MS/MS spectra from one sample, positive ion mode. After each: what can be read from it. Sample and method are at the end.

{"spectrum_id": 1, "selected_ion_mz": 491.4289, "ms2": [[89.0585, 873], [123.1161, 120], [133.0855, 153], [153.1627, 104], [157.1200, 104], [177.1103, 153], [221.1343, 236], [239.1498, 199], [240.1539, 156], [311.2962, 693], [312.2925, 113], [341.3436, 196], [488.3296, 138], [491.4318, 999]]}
Ion formula C28H59O6+; adduct and structure open. This scan alone may not settle the call. Elutes at 510 s.

{"spectrum_id": 2, "selected_ion_mz": 338.3422, "ms2": [[81.0702, 46, "C6H9+"], [83.0852, 89, "C6H11+"], [97.1016, 72, "C7H13+"], [100.0764, 32, "C5H10NO+"], [109.1025, 30], [111.1163, 51, "C8H15+"], [114.0907, 33, "C6H12NO+"], [128.1071, 29, "C7H14NO+"], [135.1163, 38, "C10H15+"], [149.1333, 30], [303.3039, 75, "C22H39+"], [321.3151, 165, "C22H41O+"], [322.3178, 37], [338.3422, 999, "precursor"]]}
A weak lead: FA 22:1 amide, C22H43NO, [M+H]+. Elutes at 501 s.

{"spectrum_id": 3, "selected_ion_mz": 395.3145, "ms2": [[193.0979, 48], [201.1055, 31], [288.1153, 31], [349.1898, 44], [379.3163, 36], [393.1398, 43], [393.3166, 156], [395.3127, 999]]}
Tentative composition C24H43O4+. This scan alone may not settle the call. Elutes at 493 s.

{"spectrum_id": 4, "selected_ion_mz": 435.3602, "ms2": [[85.1008, 49, "C6H13+"], [98.9832, 999, "H4O4P+"], [116.9948, 221], [197.0166, 108], [213.0147, 46], [281.1021, 54], [401.2843, 46], [435.3561, 108, "precursor"]]}
[M+H]+ of C24H51O4P; a weak lead is Tris(2-ethylhexyl)phosphate, CCCCC(CC)COP(=O)(OCC(CC)CCCC)OCC(CC)CCCC or something close to it. This scan alone may not settle the call. Elutes at 494 s.
Structure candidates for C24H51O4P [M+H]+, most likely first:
- Tris(2-ethylhexyl)phosphate, CCCCC(CC)COP(=O)(OCC(CC)CCCC)OCC(CC)CCCC 31%
- trioctyl phosphate, CCCCCCCCOP(=O)(OCCCCCCCC)OCCCCCCCC 3%
- didodecyl hydrogen phosphate, CCCCCCCCCCCCOP(=O)(O)OCCCCCCCCCCCC 3%
- other 63%

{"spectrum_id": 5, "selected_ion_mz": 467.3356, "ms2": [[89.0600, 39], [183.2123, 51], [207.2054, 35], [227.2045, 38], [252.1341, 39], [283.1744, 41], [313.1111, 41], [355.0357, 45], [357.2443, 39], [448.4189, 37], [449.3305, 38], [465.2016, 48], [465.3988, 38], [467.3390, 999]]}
Tentative composition C27H47O6+. This scan alone may not settle the call. Elutes at 509 s.

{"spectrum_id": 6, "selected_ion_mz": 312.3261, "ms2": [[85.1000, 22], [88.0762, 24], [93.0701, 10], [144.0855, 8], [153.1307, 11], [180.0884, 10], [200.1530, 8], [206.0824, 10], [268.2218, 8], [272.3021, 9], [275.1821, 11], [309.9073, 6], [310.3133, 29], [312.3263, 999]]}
Tentative composition C20H42NO+. Elutes at 483 s.

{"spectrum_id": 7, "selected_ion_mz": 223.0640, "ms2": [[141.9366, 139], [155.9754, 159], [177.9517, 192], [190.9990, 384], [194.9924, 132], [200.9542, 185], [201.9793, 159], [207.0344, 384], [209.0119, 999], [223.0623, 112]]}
Reads as iron adduct ion (FeC7H19O4+). Elutes at 487 s.

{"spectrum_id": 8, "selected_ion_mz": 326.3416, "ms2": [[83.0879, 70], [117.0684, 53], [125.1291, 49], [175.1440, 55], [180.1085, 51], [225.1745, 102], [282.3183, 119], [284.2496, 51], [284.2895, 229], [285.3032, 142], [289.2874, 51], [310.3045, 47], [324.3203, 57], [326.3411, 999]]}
Ion formula C21H44NO+; adduct and structure open. This scan alone may not settle the call. Elutes at 507 s.

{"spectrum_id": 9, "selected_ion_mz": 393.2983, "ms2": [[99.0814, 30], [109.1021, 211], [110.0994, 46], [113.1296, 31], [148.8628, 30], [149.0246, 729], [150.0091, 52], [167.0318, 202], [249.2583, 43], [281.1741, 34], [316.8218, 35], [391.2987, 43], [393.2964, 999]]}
Tentative composition C24H41O4+. This scan alone may not settle the call. Elutes at 501 s.

{"spectrum_id": 10, "selected_ion_mz": 371.3174, "ms2": [[83.0493, 56, "C5H7O+"], [101.0604, 195, "C5H9O2+"], [111.0426, 150], [129.0551, 999, "C6H9O3+"], [143.0907, 50], [147.0639, 385, "C6H11O4+"], [148.0671, 102], [204.0964, 56], [239.2330, 48], [243.1134, 54], [259.1895, 130, "C14H27O4+"], [285.0084, 126], [292.1084, 50], [354.3336, 68]]}
Tentatively Di(2-ethylhexyl) adipate, CCCCC(CC)COC(=O)CCCCC(=O)OCC(CC)CCCC (C22H42O4, [M+H]+). This scan alone may not settle the call. Elutes at 500 s.
Structure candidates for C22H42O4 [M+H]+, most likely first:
- Di(2-ethylhexyl) adipate, CCCCC(CC)COC(=O)CCCCC(=O)OCC(CC)CCCC 51%
- Dioctyl adipate, CCCCCCCCOC(=O)CCCCC(=O)OCCCCCCCC 7%
- dioctan-2-yl hexanedioate, CCCCCCC(C)OC(=O)CCCCC(=O)OC(C)CCCCCC 3%
- other 39%

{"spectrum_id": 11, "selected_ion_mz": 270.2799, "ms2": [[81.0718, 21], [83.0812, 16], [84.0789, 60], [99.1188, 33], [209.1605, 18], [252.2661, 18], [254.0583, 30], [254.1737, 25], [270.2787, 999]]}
Ion formula C17H36NO+; adduct and structure open. This scan alone may not settle the call. Elutes at 493 s.

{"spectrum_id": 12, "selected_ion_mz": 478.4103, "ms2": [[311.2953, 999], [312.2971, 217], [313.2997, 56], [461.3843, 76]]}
Ion formula C26H56NO6+; adduct and structure open. Some main peaks are unassigned, so the spectrum may be mixed. Elutes at 490 s.

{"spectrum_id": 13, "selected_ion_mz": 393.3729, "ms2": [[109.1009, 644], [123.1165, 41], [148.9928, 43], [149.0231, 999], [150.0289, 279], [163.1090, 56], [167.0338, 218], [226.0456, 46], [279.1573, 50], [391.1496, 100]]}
Tentative composition C26H49O2+. This scan alone may not settle the call. Some main peaks are unassigned, so the spectrum may be mixed. Elutes at 502 s.

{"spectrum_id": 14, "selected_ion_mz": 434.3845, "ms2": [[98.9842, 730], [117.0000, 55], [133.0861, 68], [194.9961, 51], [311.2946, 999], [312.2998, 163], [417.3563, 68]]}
Tentative composition C24H52NO5+. This scan alone may not settle the call. Some main peaks are unassigned, so the spectrum may be mixed. Elutes at 491 s.

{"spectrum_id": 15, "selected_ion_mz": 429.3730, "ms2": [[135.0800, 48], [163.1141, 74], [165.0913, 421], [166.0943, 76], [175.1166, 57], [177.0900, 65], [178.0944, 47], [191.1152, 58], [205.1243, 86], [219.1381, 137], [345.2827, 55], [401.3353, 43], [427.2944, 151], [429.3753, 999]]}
No annotation. Elutes at 496 s.

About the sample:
Organism or sample type: Homo sapiens
MS platform: maXis
Study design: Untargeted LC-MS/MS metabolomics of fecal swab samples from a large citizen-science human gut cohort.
Sample: material: feces; clinical group: healthy; extract: 90% ethanol, resuspended in 50% methanol
Title: AmericanGut3K dataset
MassIVE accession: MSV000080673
